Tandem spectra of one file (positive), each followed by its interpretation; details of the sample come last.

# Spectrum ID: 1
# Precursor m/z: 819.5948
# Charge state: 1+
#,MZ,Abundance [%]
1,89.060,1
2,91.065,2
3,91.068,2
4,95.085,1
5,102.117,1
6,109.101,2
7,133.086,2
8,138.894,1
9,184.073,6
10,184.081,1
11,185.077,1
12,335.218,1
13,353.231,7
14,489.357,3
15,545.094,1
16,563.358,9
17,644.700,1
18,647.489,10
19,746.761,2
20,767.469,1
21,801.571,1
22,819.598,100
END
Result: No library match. No formula scored well. Low-mass fragments fit 109.101 C8H13+, 95.085 C7H11+, 89.060 C4H9O2+. RT = 3.9 min CE 35.

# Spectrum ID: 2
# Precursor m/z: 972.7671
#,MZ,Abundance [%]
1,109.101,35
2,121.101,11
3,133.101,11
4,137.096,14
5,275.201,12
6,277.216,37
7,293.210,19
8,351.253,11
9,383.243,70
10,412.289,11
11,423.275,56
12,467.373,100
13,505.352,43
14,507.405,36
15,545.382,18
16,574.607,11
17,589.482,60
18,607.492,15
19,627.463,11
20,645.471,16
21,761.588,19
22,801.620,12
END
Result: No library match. No formula scored well. Low-mass fragments fit 137.096 C9H13O+, 121.101 C9H13+, 109.101 C8H13+. RT = 3.9 min CE 35.

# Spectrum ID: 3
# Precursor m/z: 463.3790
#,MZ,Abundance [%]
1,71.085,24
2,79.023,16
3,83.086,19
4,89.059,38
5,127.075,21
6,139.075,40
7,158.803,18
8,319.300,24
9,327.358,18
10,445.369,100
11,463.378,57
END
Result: Tentative composition C29H51O4+. This scan alone may not settle the call. RT = 3.9 min CE 35.

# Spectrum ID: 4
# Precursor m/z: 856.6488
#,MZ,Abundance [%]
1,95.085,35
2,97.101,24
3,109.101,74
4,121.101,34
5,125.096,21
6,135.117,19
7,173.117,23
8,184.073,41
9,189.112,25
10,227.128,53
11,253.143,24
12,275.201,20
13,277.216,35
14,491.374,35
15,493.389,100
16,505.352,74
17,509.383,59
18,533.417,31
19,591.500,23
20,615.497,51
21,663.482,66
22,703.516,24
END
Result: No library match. No formula scored well. Low-mass fragments fit 173.117 C9H17O3+, 135.117 C10H15+, 125.096 C8H13O+, 121.101 C9H13+, 109.101 C8H13+, 97.101 C7H13+, 95.085 C7H11+. RT = 3.9 min CE 35.

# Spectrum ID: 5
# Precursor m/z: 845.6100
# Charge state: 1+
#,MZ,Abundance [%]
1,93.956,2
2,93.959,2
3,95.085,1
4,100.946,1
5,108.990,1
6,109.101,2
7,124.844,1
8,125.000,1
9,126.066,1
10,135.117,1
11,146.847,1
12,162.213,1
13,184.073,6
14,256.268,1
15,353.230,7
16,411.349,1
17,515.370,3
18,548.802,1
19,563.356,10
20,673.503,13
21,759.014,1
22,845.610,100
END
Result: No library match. No formula scored well. Low-mass fragments fit 135.117 C10H15+, 126.066 C5H8N3O+, 109.101 C8H13+, 95.085 C7H11+. RT = 3.9 min CE 35.

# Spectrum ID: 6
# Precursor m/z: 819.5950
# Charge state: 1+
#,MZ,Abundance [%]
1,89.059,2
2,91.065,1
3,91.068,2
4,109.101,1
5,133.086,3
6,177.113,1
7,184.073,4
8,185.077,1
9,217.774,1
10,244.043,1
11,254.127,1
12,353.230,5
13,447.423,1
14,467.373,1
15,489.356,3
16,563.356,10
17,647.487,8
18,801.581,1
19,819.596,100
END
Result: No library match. No formula scored well. Low-mass fragments fit 109.101 C8H13+, 89.059 C4H9O2+. Often a marker: 89.059 (polyethylene glycol unit); isomers are possible. RT = 3.9 min CE 35.

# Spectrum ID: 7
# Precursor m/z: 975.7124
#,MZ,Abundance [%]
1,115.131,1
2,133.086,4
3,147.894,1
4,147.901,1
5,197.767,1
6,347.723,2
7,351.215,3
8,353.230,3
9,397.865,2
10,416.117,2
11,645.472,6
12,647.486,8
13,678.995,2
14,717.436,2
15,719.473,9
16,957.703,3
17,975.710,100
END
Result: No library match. No formula scored well. Mass differences fit H2O to 957.703. RT = 4.0 min CE 35.

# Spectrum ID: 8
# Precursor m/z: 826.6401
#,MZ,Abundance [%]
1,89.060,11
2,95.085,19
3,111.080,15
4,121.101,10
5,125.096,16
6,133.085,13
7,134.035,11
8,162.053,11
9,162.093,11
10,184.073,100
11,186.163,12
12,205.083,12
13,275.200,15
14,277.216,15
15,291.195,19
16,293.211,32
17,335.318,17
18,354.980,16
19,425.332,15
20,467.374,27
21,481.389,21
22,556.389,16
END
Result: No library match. No formula scored well. Low-mass fragments fit 125.096 C8H13O+, 121.101 C9H13+, 111.080 C7H11O+, 95.085 C7H11+, 89.060 C4H9O2+. RT = 4.0 min CE 35.

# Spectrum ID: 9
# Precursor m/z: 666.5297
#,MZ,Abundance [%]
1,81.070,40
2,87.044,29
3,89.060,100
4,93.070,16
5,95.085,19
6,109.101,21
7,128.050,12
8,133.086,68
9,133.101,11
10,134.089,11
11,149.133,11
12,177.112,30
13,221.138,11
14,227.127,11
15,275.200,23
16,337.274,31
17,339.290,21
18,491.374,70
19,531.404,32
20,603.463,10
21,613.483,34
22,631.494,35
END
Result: Tentative composition C39H72NO7+. This scan alone may not settle the call. The spectrum may be mixed. RT = 4.0 min CE 35.
Candidates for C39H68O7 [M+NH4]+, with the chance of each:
Uvaricin, CCCCCCCCCCC(OC(C)=O)C1CCC(C2CCC(C(O)CCCCCCCCCCCCC3=CC(C)OC3=O)O2)O1, p=0.20
something else, p=0.80
Peak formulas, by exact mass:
81.070: C6H9+
87.044: C4H7O2+
93.070: C7H9+
95.085: C7H11+
109.101: C8H13+
149.133: C11H17+
227.127: C12H19O4+
275.200: C18H27O2+
337.274: C21H37O3+
339.290: C21H39O3+
491.374: C30H51O5+
603.463: C37H63O6+
613.483: C39H65O5+
631.494: C39H67O6+

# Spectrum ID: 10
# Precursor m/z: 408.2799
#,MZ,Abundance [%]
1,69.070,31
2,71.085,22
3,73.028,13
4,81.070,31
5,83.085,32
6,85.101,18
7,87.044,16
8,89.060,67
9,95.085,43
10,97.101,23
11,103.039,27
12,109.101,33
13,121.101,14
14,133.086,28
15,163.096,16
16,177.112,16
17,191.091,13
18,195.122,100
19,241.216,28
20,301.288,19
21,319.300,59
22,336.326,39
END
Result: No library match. No formula scored well. Low-mass fragments fit 163.096 C7H15O4+, 121.101 C9H13+, 109.101 C8H13+, 103.039 C4H7O3+, 97.101 C7H13+, 95.085 C7H11+, 89.060 C4H9O2+, 87.044 C4H7O2+, 85.101 C6H13+, 83.085 C6H11+, 81.070 C6H9+, 73.028 C3H5O2+, 71.085 C5H11+, 69.070 C5H9+. Often a marker: 89.060 (polyethylene glycol unit); isomers are possible. RT = 4.0 min CE 35.

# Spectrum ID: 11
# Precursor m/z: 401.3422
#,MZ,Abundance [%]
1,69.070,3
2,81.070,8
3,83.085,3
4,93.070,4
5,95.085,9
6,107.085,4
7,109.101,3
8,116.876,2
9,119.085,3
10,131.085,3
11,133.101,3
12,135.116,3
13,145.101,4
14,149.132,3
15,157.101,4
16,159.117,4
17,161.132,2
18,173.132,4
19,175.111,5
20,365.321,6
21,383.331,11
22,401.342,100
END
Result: [M+H]+ of C27H44O2; probably 7-Oxocholesterol, CC(C)CCCC(C)C1CCC2C3C(=O)C=C4CC(O)CCC4(C)C3CCC12C or a near isomer. Likely class: Steroids and steroid derivatives. RT = 4.0 min CE 35.
Candidates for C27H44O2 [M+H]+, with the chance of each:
7-Oxocholesterol, CC(C)CCCC(C)C1CCC2C3C(=O)C=C4CC(O)CCC4(C)C3CCC12C, p=0.44
CC(C)CCCC(C)C1CCC2C3C(=O)C4OC45CCCCC5(C)C3CCC12C, p=0.06
7-Dehydrocholesterol 5,6-oxide, CC(C)CCCC(C)C1CCC2C3=CC4OC45CC(O)CCC5(C)C3CCC21C, p=0.04
something else, p=0.46
Peak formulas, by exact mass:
69.070: C5H9+
81.070: C6H9+
83.085: C6H11+
93.070: C7H9+
95.085: C7H11+
107.085: C8H11+
109.101: C8H13+
119.085: C9H11+
131.085: C10H11+
135.116: C10H15+
145.101: C11H13+
149.132: C11H17+
157.101: C12H13+
159.117: C12H15+
161.132: C12H17+
173.132: C13H17+
175.111: C12H15O+
365.321: C27H41+
383.331: C27H43O+
401.342: C27H45O2+ precursor

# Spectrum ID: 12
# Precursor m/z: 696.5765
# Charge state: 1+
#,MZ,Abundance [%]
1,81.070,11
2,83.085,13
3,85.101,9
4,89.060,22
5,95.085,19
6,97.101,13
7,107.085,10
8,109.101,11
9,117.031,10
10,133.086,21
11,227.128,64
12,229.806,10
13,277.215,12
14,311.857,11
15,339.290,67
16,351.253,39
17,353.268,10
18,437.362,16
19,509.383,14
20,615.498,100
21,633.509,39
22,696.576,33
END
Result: Likely formula C41H74O7 ([M+NH4]+, ion C41H78NO7+). RT = 4.0 min CE 35.
Peak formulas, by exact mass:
81.070: C6H9+
83.085: C6H11+
85.101: C6H13+
95.085: C7H11+
97.101: C7H13+
107.085: C8H11+
109.101: C8H13+
227.128: C12H19O4+
277.215: C18H29O2+
339.290: C21H39O3+
351.253: C21H35O4+
353.268: C21H37O4+
437.362: C27H49O4+
509.383: C30H53O6+
615.498: C39H67O5+
633.509: C39H69O6+
696.576: C41H78NO7+ precursor

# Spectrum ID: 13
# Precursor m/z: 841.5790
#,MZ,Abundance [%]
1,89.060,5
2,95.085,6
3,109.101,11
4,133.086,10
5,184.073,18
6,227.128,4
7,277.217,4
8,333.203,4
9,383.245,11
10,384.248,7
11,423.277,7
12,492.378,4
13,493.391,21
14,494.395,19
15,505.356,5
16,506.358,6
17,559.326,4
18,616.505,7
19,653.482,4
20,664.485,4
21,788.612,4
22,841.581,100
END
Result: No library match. No formula scored well. Low-mass fragments fit 109.101 C8H13+, 95.085 C7H11+, 89.060 C4H9O2+. Often a marker: 89.060 (polyethylene glycol unit); isomers are possible. RT = 4.0 min CE 35.

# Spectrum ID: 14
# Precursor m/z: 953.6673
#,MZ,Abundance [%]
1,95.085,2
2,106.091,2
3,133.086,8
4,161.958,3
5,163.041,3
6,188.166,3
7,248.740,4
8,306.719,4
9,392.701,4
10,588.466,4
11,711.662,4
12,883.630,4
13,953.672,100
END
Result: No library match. No formula scored well. Low-mass fragments fit 95.085 C7H11+. RT = 4.0 min CE 35.

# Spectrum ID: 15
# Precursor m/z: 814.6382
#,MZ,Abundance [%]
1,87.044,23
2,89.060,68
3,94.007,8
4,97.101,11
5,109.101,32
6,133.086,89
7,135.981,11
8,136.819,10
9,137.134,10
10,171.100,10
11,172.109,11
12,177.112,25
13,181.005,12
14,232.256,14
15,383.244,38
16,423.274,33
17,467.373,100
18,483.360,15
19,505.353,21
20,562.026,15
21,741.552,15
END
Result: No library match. No formula scored well. Low-mass fragments fit 109.101 C8H13+, 97.101 C7H13+, 89.060 C4H9O2+, 87.044 C4H7O2+. Often a marker: 89.060 (polyethylene glycol unit); isomers are possible. The spectrum may be mixed. RT = 4.0 min CE 35.

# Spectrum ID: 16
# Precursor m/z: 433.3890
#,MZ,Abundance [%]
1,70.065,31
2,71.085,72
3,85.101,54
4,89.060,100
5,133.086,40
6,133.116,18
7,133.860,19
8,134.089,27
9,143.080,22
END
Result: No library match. No formula scored well. Low-mass fragments fit 89.060 C4H9O2+, 85.101 C6H13+, 71.085 C5H11+, 70.065 C4H8N+. Often a marker: 89.060 (polyethylene glycol unit), 70.065 (proline immonium); isomers are possible. RT = 4.0 min CE 35.

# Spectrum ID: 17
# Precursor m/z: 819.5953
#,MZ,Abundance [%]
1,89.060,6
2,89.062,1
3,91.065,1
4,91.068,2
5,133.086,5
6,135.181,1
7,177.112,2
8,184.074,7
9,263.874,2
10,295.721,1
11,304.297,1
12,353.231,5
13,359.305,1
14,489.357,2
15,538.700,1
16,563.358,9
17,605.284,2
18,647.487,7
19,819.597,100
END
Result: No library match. No formula scored well. Low-mass fragments fit 89.060 C4H9O2+. Often a marker: 89.060 (polyethylene glycol unit); isomers are possible. The spectrum may be mixed. RT = 4.0 min CE 35.

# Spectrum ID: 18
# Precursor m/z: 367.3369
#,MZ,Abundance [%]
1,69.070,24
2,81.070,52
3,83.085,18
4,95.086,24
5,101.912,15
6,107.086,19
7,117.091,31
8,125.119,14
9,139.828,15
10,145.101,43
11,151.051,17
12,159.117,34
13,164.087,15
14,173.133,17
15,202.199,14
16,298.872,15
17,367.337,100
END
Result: Composition C27H43+; not identified further. Likely class: Steroids and steroid derivatives. This scan alone may not settle the call. RT = 4.0 min CE 35.
Candidates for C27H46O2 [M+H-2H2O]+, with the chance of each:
7alpha-Hydroxycholesterol, CC(C)CCCC(C)C1CCC2C3C(O)C=C4CC(O)CCC4(C)C3CCC12C, p=0.19
4beta-hydroxy-cholesterol (LMST01010014), CC(C)CCCC(C)C1CCC2C3CC=C4C(O)C(O)CCC4(C)C3CCC12C, p=0.07
CC(C)CCCC(C)C1CCC2C3C=CC4(O)CC(O)CCC4(C)C3CCC12C, p=0.06
25-Hydroxycholesterol, CC(CCCC(C)(C)O)C1CCC2C3CC=C4CC(O)CCC4(C)C3CCC12C, p=0.05
CC(C)CCCC(C)C1CCC2C3CC=C4CC(O)CCC4(C)C3C(O)CC12C, p=0.04
something else, p=0.59
Peak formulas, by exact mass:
69.070: C5H9+
81.070: C6H9+
83.085: C6H11+
95.086: C7H11+
107.086: C8H11+
145.101: C11H13+
159.117: C12H15+
173.133: C13H17+
367.337: C27H43+ precursor

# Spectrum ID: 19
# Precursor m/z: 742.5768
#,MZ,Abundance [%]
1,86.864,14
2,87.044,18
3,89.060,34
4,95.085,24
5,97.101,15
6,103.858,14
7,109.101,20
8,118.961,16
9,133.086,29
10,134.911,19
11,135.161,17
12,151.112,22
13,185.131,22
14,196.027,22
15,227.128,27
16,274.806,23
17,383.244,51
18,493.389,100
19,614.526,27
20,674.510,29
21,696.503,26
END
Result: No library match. No formula scored well. Low-mass fragments fit 109.101 C8H13+, 97.101 C7H13+, 95.085 C7H11+, 89.060 C4H9O2+, 87.044 C4H7O2+. Often a marker: 89.060 (polyethylene glycol unit); isomers are possible. RT = 4.0 min CE 35.

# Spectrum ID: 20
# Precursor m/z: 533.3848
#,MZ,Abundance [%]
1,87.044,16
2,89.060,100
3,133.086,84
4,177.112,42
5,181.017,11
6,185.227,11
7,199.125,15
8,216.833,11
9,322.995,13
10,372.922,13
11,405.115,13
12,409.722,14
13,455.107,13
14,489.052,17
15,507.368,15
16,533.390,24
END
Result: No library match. No formula scored well. Low-mass fragments fit 89.060 C4H9O2+, 87.044 C4H7O2+. Often a marker: 89.060 (polyethylene glycol unit); isomers are possible. The spectrum may be mixed. RT = 4.0 min CE 35.

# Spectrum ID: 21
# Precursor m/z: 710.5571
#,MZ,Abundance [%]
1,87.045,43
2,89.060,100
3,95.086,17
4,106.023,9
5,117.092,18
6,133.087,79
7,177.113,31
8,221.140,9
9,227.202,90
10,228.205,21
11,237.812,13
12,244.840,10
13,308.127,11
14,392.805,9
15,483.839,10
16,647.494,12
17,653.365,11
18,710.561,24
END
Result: Tentative composition C41H76NO8+. This scan alone may not settle the call. RT = 4.0 min CE 35.

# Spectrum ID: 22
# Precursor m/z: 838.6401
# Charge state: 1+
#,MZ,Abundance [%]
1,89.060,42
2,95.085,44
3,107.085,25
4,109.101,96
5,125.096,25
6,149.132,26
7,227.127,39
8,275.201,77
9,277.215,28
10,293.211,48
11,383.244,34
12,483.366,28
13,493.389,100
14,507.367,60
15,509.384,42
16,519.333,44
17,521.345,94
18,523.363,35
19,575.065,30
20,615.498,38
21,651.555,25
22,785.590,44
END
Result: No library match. No formula scored well. Low-mass fragments fit 149.132 C11H17+, 125.096 C8H13O+, 109.101 C8H13+, 107.085 C8H11+, 95.085 C7H11+, 89.060 C4H9O2+. Often a marker: 89.060 (polyethylene glycol unit); isomers are possible. RT = 4.0 min CE 35.

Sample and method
Organism: Homo sapiens
MS platform: Obitrap ID-X Tribrid
Study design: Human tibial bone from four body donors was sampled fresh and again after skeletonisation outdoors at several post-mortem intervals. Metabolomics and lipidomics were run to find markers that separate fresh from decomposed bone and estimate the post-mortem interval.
This injection: method: reversed-phase C18, positive ESI, lipidomics; material: tibial bone; decomposition stage: Fresh; time: 2-10 days (fresh, pre-placement); clinical group: deceased body donor
Project: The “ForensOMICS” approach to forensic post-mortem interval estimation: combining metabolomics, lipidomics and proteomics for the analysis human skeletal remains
